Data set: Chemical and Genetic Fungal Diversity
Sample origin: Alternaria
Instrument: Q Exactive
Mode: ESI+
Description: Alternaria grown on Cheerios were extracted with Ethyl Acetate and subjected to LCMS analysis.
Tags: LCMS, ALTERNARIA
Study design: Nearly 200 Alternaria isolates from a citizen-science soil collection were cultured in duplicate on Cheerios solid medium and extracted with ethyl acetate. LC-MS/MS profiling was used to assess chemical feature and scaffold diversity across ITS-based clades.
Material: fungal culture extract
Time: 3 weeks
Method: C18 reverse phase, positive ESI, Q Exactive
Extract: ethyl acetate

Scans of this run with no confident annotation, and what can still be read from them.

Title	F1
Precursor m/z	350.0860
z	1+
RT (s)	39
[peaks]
60.0445 [1000] [C2H6NO+]
109.0282 [781] [C6H5O2+]
137.0231 [328] [C7H5O3+]
154.0493 [217] [C7H8NO3+]
310.0364 [125]
81.0333 [110] [C5H5O+]
196.0599 [50] [C9H10NO4+]
121.1011 [39]
123.0438 [35]
305.0309 [31]
95.0488 [31]
Assignment: Tentative composition C16H16NO8+.

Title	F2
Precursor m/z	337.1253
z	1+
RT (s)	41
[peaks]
109.0282 [1000] [C6H5O2+]
184.1692 [639]
183.1011 [557] [C10H15O3+]
79.0541 [555] [C6H7+]
165.0907 [302] [C10H13O2+]
121.1009 [285]
137.0231 [212] [C7H5O3+]
93.0697 [193] [C7H9+]
81.0333 [161] [C5H5O+]
240.9662 [133]
95.0853 [125] [C7H11+]
119.0855 [125] [C9H11+]
123.0437 [124] [C7H7O2+]
147.0801 [121] [C10H11O+]
273.0414 [88]
137.0959 [86] [C9H13O+]
121.0645 [69] [C8H9O+]
226.9508 [67]
121.0283 [64] [C7H5O2+]
95.0489 [64] [C6H7O+]
155.0333 [62] [C7H7O4+]
181.0858 [60] [C10H13O3+]
139.0386 [57] [C7H7O3+]
229.0159 [56]
81.0696 [52] [C6H9+]
91.0542 [46] [C7H7+]
67.0542 [45] [C5H7+]
296.0595 [45]
53.0387 [44] [C4H5+]
212.9716 [43]
139.0748 [39]
273.0151 [38]
238.1066 [38]
201.1116 [36]
109.1009 [36]
69.0698 [35]
Assignment: Tentative composition C17H21O7+.

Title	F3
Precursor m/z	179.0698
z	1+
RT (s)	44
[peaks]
179.0698 [1000] [C10H11O3+ precursor]
161.0593 [789] [C10H9O2+]
124.0096 [763]
95.0489 [650] [C6H7O+]
56.9649 [576]
133.0645 [513] [C9H9O+]
105.0697 [452] [C8H9+]
109.0282 [446] [C6H5O2+]
115.0043 [399]
134.0597 [317]
110.0122 [272]
119.0489 [242] [C8H7O+]
102.0148 [240]
137.0230 [229] [C7H5O3+]
97.9911 [200]
101.0070 [185]
167.0011 [165]
137.0594 [163] [C8H9O2+]
135.0438 [150] [C8H7O2+]
151.0751 [139] [C9H11O2+]
81.0333 [136] [C5H5O+]
116.0015 [134]
88.0174 [118]
79.0541 [107] [C6H7+]
91.0540 [98] [C7H7+]
107.0489 [94] [C7H7O+]
57.0337 [89] [C3H5O+]
111.0438 [88] [C6H7O2+]
133.0150 [88]
97.0226 [81]
55.0181 [65] [C3H3O+]
135.0632 [64]
120.0441 [64]
81.0698 [62] [C6H9+]
111.0201 [61]
93.0095 [59]
Assignment: C10H11O3+; most likely C10H10O3 as [M+H]+. No structure assigned.
